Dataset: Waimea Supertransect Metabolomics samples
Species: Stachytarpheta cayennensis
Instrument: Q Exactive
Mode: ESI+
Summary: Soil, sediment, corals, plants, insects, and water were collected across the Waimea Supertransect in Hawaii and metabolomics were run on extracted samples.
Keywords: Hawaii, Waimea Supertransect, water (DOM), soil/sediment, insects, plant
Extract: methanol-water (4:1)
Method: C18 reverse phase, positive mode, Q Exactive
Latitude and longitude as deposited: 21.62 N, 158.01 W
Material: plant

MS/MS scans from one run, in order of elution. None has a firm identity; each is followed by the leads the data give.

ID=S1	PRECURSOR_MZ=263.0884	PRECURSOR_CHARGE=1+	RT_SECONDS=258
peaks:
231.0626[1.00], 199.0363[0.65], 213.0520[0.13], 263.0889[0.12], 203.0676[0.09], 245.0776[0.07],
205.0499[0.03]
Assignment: Best ion formula, uncertain: C12H16NaO5+. This ion alone may not settle the call.
Peak assignments: 203.0676 C10H12NaO3+ loss of C2H4O2 | 231.0626 C11H12NaO4+ loss of CH4O | 263.0889 C12H16NaO5+ precursor

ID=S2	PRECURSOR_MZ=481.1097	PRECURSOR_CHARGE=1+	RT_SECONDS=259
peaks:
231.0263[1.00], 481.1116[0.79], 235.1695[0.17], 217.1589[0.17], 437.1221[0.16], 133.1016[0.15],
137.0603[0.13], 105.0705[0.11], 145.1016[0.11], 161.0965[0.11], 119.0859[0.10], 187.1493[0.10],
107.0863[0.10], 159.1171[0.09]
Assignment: C23H22NaO10+; most likely C23H22O10 as [M+Na]+. No structure assigned. A better scan would help confirm this.
Peak assignments: 105.0705 C8H9+ | 107.0863 C8H11+ | 119.0859 C9H11+ | 133.1016 C10H13+ | 137.0603 C8H9O2+ | 145.1016 C11H13+ | 159.1171 C12H15+ | 161.0965 C11H13O+ | 231.0263 C10H8NaO5+ | 437.1221 C22H22NaO8+ loss of CO2 | 481.1116 C23H22NaO10+ precursor

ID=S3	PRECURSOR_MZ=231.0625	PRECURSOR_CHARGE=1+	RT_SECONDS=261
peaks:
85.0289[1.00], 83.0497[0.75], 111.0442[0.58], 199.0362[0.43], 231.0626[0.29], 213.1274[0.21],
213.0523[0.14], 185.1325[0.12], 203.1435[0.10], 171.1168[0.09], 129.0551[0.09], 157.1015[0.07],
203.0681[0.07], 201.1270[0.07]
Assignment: C11H12NaO4+; most likely C11H12O4 as [M+Na]+. No structure assigned. A better scan would help confirm this.
Peak assignments: 83.0497 C5H7O+ loss of C6H5NaO3 | 85.0289 C4H5O2+ loss of C7H7NaO2 | 111.0442 C6H7O2+ loss of C5H5NaO2 | 129.0551 C6H9O3+ loss of C5H3NaO | 199.0362 C10H8NaO3+ loss of CH4O | 203.0681 C10H12NaO3+ loss of CO | 213.0523 C11H10NaO3+ loss of H2O | 231.0626 C11H12NaO4+ precursor

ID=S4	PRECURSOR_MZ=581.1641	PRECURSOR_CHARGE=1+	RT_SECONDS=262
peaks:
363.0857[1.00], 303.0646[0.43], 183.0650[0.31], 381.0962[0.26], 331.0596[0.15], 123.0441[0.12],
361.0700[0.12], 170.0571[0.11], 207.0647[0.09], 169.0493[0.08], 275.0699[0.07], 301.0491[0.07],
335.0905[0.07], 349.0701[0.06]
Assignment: Best ion formula, uncertain: C30H29O12+.
Peak assignments: 123.0441 C7H7O2+ | 169.0493 C8H9O4+ | 170.0571 C8H10O4+• | 183.0650 C9H11O4+ | 207.0647 C11H11O4+ | 275.0699 C18H11O3+ | 303.0646 C19H11O4+ | 331.0596 C20H11O5+ | 349.0701 C20H13O6+ | 361.0700 C21H13O6+ | 363.0857 C21H15O6+ | 381.0962 C21H17O7+

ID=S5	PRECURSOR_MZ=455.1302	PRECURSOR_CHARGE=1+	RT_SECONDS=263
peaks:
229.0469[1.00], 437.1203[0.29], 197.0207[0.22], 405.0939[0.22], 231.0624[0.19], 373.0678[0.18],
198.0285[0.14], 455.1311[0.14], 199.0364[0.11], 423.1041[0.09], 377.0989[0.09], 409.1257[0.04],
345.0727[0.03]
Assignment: Best ion formula, uncertain: C22H24NaO9+.
Peak assignments: 197.0207 C10H6NaO3+ | 198.0285 C10H7NaO3+• | 199.0364 C10H8NaO3+ | 229.0469 C11H10NaO4+ | 231.0624 C11H12NaO4+ | 377.0989 C20H18NaO6+ loss of C2H6O3 | 409.1257 C21H22NaO7+ loss of CH2O2 | 437.1203 C22H22NaO8+ loss of H2O | 455.1311 C22H24NaO9+ precursor

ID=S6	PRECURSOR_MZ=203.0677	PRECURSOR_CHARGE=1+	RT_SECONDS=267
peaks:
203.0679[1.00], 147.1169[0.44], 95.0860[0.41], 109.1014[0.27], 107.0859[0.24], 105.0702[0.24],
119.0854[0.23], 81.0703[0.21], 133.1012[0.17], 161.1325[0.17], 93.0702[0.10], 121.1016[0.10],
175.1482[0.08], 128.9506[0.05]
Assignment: Ion formula C10H12NaO3+; adduct and structure open.
Peak assignments: 81.0703 C6H9+ loss of C4H3NaO3 | 93.0702 C7H9+ loss of C3H3NaO3 | 95.0860 C7H11+ loss of C3HNaO3 | 105.0702 C8H9+ loss of C2H3NaO3 | 107.0859 C8H11+ loss of C2HNaO3 | 119.0854 C9H11+ loss of CHNaO3 | 203.0679 C10H12NaO3+ precursor

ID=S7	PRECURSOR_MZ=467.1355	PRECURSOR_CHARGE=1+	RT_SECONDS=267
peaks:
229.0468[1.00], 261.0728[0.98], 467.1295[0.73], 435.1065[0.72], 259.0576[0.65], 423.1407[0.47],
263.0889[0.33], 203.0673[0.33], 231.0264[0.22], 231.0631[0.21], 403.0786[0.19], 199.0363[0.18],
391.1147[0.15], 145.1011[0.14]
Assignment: Fragments with one fitting formula: 145.1011 C11H13+. Formula: undetermined. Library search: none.

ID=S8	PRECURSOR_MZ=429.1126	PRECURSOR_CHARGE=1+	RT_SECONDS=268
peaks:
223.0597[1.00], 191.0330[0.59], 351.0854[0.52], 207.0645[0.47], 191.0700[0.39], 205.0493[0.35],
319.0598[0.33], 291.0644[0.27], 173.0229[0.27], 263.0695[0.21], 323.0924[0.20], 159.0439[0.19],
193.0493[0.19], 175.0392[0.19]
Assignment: Likely metal adduct ion.

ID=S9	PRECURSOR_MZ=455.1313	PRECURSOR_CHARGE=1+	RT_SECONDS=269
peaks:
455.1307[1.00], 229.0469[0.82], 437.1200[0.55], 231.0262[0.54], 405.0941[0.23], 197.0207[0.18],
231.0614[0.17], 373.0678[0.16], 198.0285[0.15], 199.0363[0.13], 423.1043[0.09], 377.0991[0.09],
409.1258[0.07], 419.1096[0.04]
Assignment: Best ion formula, uncertain: C22H24NaO9+.
Peak assignments: 197.0207 C10H6NaO3+ | 198.0285 C10H7NaO3+• | 199.0363 C10H8NaO3+ | 229.0469 C11H10NaO4+ | 231.0262 C10H8NaO5+ | 377.0991 C20H18NaO6+ loss of C2H6O3 | 409.1258 C21H22NaO7+ loss of CH2O2 | 423.1043 C21H20NaO8+ loss of CH4O | 437.1200 C22H22NaO8+ loss of H2O | 455.1307 C22H24NaO9+ precursor

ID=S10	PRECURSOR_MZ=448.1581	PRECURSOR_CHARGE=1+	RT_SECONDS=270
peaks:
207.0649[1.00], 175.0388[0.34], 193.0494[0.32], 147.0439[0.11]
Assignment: C22H26NO9+; most likely C22H22O9 as [M+NH4]+. No structure assigned.
Peak assignments: 147.0439 C9H7O2+ | 175.0388 C10H7O3+ | 193.0494 C10H9O4+ | 207.0649 C11H11O4+
Structure candidates for C22H22O9 [M+NH4]+, most likely first: 0.21 COc1cc(C=CC(=O)Oc2c(OC)cc(C=CC(=O)O)cc2OC)cc(OC)c1O | 0.79 something else

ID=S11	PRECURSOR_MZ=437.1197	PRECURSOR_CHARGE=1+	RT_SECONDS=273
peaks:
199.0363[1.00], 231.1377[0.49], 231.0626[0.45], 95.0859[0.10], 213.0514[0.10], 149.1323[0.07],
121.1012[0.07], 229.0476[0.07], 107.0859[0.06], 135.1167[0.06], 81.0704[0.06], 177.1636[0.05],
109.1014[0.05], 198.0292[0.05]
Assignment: C22H22NaO8+; most likely C22H22O8 as [M+Na]+. No structure assigned.
Peak assignments: 81.0704 C6H9+ | 95.0859 C7H11+ | 107.0859 C8H11+ | 109.1014 C8H13+ | 121.1012 C9H13+ | 135.1167 C10H15+ | 149.1323 C11H17+ | 199.0363 C10H8NaO3+ | 229.0476 C11H10NaO4+ | 231.0626 C11H12NaO4+ | 231.1377 C15H19O2+

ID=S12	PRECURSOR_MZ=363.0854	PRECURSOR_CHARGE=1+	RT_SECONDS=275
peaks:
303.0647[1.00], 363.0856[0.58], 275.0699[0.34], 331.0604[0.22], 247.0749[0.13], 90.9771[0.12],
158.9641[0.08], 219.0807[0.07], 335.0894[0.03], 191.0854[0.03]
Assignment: Best ion formula, uncertain: C21H15O6+.
Peak assignments: 219.0807 C16H11O+ loss of C5H4O5 | 247.0749 C17H11O2+ loss of C4H4O4 | 275.0699 C18H11O3+ loss of C3H4O3 | 303.0647 C19H11O4+ loss of C2H4O2 | 331.0604 C20H11O5+ loss of CH4O | 363.0856 C21H15O6+ precursor

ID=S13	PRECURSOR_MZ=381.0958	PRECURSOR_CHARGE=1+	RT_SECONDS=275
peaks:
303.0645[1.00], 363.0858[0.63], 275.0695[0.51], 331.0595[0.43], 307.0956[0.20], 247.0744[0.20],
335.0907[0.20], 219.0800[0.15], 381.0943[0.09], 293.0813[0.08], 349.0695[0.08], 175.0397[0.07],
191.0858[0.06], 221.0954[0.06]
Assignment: Best ion formula, uncertain: C21H17O7+.
Peak assignments: 175.0397 C10H7O3+ | 191.0858 C15H11+ loss of C6H6O7 | 219.0800 C16H11O+ loss of C5H6O6 | 221.0954 C16H13O+ loss of C5H4O6 | 293.0813 C18H13O4+ loss of C3H4O3 | 303.0645 C19H11O4+ loss of C2H6O3 | 331.0595 C20H11O5+ loss of CH6O2 | 335.0907 C20H15O5+ loss of CH2O2 | 363.0858 C21H15O6+ loss of H2O | 381.0943 C21H17O7+ precursor

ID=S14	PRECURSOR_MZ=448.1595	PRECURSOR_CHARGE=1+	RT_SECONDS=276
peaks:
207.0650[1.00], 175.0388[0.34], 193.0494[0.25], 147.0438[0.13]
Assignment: C22H26NO9+; most likely C22H22O9 as [M+NH4]+. No structure assigned.
Peak assignments: 147.0438 C9H7O2+ | 175.0388 C10H7O3+ | 193.0494 C10H9O4+ | 207.0650 C11H11O4+
Structure candidates for C22H22O9 [M+NH4]+, most likely first: 0.21 COc1cc(C=CC(=O)Oc2c(OC)cc(C=CC(=O)O)cc2OC)cc(OC)c1O | 0.79 something else

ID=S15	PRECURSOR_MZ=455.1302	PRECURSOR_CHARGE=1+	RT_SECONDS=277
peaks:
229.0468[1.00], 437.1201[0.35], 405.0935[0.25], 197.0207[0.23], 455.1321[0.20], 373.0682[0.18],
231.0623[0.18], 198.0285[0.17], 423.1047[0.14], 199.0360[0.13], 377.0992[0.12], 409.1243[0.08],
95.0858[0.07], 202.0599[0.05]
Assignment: Best ion formula, uncertain: C22H24NaO9+.
Peak assignments: 95.0858 C7H11+ | 197.0207 C10H6NaO3+ | 198.0285 C10H7NaO3+• | 199.0360 C10H8NaO3+ | 229.0468 C11H10NaO4+ | 231.0623 C11H12NaO4+ | 377.0992 C20H18NaO6+ loss of C2H6O3 | 423.1047 C21H20NaO8+ loss of CH4O | 437.1201 C22H22NaO8+ loss of H2O | 455.1321 C22H24NaO9+ precursor

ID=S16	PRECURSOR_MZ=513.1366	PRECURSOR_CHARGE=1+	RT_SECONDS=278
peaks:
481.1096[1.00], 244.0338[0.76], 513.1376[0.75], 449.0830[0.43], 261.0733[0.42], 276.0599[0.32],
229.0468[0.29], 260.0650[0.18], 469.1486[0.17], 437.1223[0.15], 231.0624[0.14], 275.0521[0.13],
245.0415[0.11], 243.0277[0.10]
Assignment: C24H26NaO11+; most likely C24H26O11 as [M+Na]+. No structure assigned.
Peak assignments: 229.0468 C11H10NaO4+ | 231.0624 C11H12NaO4+ | 244.0338 C11H9NaO5+• | 245.0415 C11H10NaO5+ | 260.0650 C12H13NaO5+• | 261.0733 C12H14NaO5+ | 275.0521 C12H12NaO6+ | 276.0599 C12H13NaO6+• | 469.1486 C23H26NaO9+ loss of CO2 | 481.1096 C23H22NaO10+ loss of CH4O | 513.1376 C24H26NaO11+ precursor

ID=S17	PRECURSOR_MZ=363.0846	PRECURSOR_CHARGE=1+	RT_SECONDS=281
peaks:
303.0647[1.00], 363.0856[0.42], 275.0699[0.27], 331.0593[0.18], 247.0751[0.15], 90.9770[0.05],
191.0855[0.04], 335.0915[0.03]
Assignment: Best ion formula, uncertain: C21H15O6+.
Peak assignments: 247.0751 C17H11O2+ loss of C4H4O4 | 275.0699 C18H11O3+ loss of C3H4O3 | 303.0647 C19H11O4+ loss of C2H4O2 | 363.0856 C21H15O6+ precursor

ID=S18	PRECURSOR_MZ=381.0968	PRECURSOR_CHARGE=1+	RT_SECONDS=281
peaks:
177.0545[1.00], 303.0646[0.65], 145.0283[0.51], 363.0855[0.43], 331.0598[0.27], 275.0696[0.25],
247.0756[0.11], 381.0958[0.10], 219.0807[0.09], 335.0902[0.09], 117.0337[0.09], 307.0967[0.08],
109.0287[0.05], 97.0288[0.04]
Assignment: Ion formula C21H17O7+; adduct and structure open. A better scan would help confirm this.
Peak assignments: 109.0287 C6H5O2+ | 117.0337 C8H5O+ | 145.0283 C9H5O2+ | 177.0545 C10H9O3+ | 219.0807 C16H11O+ loss of C5H6O6 | 247.0756 C17H11O2+ loss of C4H6O5 | 275.0696 C18H11O3+ loss of C3H6O4 | 303.0646 C19H11O4+ loss of C2H6O3 | 307.0967 C19H15O4+ loss of C2H2O3 | 331.0598 C20H11O5+ loss of CH6O2 | 381.0958 C21H17O7+ precursor

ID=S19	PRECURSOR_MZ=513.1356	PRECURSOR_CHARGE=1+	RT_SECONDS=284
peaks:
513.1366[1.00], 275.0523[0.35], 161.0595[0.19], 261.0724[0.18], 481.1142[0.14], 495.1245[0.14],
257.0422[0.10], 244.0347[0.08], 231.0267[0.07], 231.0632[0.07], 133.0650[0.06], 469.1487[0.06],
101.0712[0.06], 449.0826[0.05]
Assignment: Best ion formula, uncertain: C24H26NaO11+. A better scan would help confirm this.
Peak assignments: 133.0650 C9H9O+ | 161.0595 C10H9O2+ | 231.0267 C10H8NaO5+ | 231.0632 C11H12NaO4+ | 244.0347 C11H9NaO5+• | 257.0422 C12H10NaO5+ | 275.0523 C12H12NaO6+ | 513.1366 C24H26NaO11+ precursor

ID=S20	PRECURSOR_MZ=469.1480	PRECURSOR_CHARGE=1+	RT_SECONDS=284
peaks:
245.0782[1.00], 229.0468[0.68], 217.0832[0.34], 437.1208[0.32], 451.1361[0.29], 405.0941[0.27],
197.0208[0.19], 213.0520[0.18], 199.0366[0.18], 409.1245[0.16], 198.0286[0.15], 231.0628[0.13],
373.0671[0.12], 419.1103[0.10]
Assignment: Ranked ion formulas (unconfirmed): C20H30KO10+, score 0.17. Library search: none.

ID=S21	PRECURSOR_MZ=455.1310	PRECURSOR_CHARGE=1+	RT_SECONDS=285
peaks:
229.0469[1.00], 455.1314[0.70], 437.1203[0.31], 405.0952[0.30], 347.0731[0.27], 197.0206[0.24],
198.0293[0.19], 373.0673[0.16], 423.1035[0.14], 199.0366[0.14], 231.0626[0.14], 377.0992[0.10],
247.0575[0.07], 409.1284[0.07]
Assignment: Best ion formula, uncertain: C22H24NaO9+.
Peak assignments: 197.0206 C10H6NaO3+ | 198.0293 C10H7NaO3+• | 199.0366 C10H8NaO3+ | 229.0469 C11H10NaO4+ | 231.0626 C11H12NaO4+ | 247.0575 C11H12NaO5+ | 347.0731 C15H16NaO8+ loss of C7H8O | 377.0992 C20H18NaO6+ loss of C2H6O3 | 437.1203 C22H22NaO8+ loss of H2O | 455.1314 C22H24NaO9+ precursor

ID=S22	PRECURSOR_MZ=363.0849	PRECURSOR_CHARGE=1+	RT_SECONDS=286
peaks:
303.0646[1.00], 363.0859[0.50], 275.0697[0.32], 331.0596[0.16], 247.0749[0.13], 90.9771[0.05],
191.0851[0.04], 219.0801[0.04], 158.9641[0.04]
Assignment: Best ion formula, uncertain: C21H15O6+.
Peak assignments: 191.0851 C15H11+ loss of C6H4O6 | 219.0801 C16H11O+ loss of C5H4O5 | 247.0749 C17H11O2+ loss of C4H4O4 | 275.0697 C18H11O3+ loss of C3H4O3 | 303.0646 C19H11O4+ loss of C2H4O2 | 331.0596 C20H11O5+ loss of CH4O | 363.0859 C21H15O6+ precursor

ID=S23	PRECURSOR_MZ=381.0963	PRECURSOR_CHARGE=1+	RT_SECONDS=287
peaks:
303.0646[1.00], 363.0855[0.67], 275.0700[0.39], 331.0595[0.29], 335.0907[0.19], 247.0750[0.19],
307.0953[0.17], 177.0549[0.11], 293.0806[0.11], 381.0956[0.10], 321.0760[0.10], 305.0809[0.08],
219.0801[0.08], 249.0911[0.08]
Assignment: Best ion formula, uncertain: C21H17O7+.
Peak assignments: 177.0549 C10H9O3+ | 219.0801 C16H11O+ loss of C5H6O6 | 247.0750 C17H11O2+ loss of C4H6O5 | 249.0911 C17H13O2+ loss of C4H4O5 | 275.0700 C18H11O3+ loss of C3H6O4 | 293.0806 C18H13O4+ loss of C3H4O3 | 303.0646 C19H11O4+ loss of C2H6O3 | 305.0809 C19H13O4+ loss of C2H4O3 | 321.0760 C19H13O5+ loss of C2H4O2 | 331.0595 C20H11O5+ loss of CH6O2 | 335.0907 C20H15O5+ loss of CH2O2 | 381.0956 C21H17O7+ precursor

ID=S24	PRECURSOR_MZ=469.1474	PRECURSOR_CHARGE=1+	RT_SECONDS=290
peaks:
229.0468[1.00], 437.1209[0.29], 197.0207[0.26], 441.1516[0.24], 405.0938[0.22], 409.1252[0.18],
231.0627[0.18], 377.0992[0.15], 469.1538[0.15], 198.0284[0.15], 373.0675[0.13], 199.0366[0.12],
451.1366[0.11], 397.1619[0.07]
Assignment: Neutral losses: H2O to 451.1366, CH4O to 437.1209. Ranked ion formulas (unconfirmed): C18H30O12P+, score 0.51; C23H26NaO9+, score 0.09. Top candidate: [M+H]+ of C18H29O12P. If C18H30O12P+: main product ions: 451.1366 C18H28O11P+, 441.1516 C17H30O11P+, 437.1209 C17H26O11P+, 409.1252 C16H26O10P+, 405.0938 C16H22O10P+, 397.1619 C16H30O9P+, 377.0992 C15H22O9P+, 373.0675 C15H18O9P+, 231.0627 C6H16O7P+, 229.0468 C6H14O7P+, 199.0366 C5H12O6P+, 197.0207 C5H10O6P+. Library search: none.

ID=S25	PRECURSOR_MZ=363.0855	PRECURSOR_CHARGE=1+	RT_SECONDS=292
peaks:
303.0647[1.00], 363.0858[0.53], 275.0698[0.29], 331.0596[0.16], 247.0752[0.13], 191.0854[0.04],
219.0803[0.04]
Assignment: Best ion formula, uncertain: C21H15O6+.
Peak assignments: 191.0854 C15H11+ loss of C6H4O6 | 247.0752 C17H11O2+ loss of C4H4O4 | 275.0698 C18H11O3+ loss of C3H4O3 | 303.0647 C19H11O4+ loss of C2H4O2 | 331.0596 C20H11O5+ loss of CH4O | 363.0858 C21H15O6+ precursor

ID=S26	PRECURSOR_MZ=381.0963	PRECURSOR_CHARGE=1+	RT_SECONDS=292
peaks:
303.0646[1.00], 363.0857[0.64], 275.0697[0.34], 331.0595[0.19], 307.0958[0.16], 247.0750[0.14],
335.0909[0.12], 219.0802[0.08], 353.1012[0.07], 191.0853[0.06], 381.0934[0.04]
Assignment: Best ion formula, uncertain: C21H17O7+.
Peak assignments: 191.0853 C15H11+ loss of C6H6O7 | 219.0802 C16H11O+ loss of C5H6O6 | 247.0750 C17H11O2+ loss of C4H6O5 | 275.0697 C18H11O3+ loss of C3H6O4 | 303.0646 C19H11O4+ loss of C2H6O3 | 307.0958 C19H15O4+ loss of C2H2O3 | 331.0595 C20H11O5+ loss of CH6O2 | 335.0909 C20H15O5+ loss of CH2O2 | 363.0857 C21H15O6+ loss of H2O | 381.0934 C21H17O7+ precursor

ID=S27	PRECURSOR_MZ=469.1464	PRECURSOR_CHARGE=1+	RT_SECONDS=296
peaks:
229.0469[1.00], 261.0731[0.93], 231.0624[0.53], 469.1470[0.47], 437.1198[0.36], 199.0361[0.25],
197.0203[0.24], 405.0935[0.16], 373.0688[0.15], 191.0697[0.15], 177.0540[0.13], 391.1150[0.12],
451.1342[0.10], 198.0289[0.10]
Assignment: Best ion formula, uncertain: C23H26NaO9+. Possibly formed in the source.
Peak assignments: 177.0540 C10H9O3+ | 191.0697 C11H11O3+ | 197.0203 C10H6NaO3+ | 198.0289 C10H7NaO3+• | 199.0361 C10H8NaO3+ | 229.0469 C11H10NaO4+ | 231.0624 C11H12NaO4+ | 261.0731 C12H14NaO5+ | 391.1150 C21H20NaO6+ loss of C2H6O3 | 437.1198 C22H22NaO8+ loss of CH4O | 469.1470 C23H26NaO9+ precursor

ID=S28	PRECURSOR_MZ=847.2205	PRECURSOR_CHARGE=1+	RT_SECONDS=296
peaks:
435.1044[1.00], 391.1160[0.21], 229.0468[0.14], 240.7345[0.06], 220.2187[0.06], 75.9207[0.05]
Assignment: C44H40NaO16+; most likely C22H20O8 as [2M+Na]+. No structure assigned. This ion alone may not settle the call.
Peak assignments: 229.0468 C11H10NaO4+ | 391.1160 C21H20NaO6+ | 435.1044 C22H20NaO8+

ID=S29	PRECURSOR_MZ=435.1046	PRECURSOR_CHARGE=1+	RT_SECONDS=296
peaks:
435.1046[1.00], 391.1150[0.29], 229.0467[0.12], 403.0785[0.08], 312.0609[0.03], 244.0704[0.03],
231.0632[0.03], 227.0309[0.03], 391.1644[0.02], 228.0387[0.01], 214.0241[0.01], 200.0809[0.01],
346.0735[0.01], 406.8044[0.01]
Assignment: C22H20NaO8+; most likely C22H20O8 as [M+Na]+. No structure assigned.
Peak assignments: 227.0309 C11H8NaO4+ | 229.0467 C11H10NaO4+ | 231.0632 C11H12NaO4+ | 244.0704 C12H13NaO4+• | 312.0609 C15H13NaO6+• | 391.1150 C21H20NaO6+ loss of CO2 | 403.0785 C21H16NaO7+ loss of CH4O | 435.1046 C22H20NaO8+ precursor
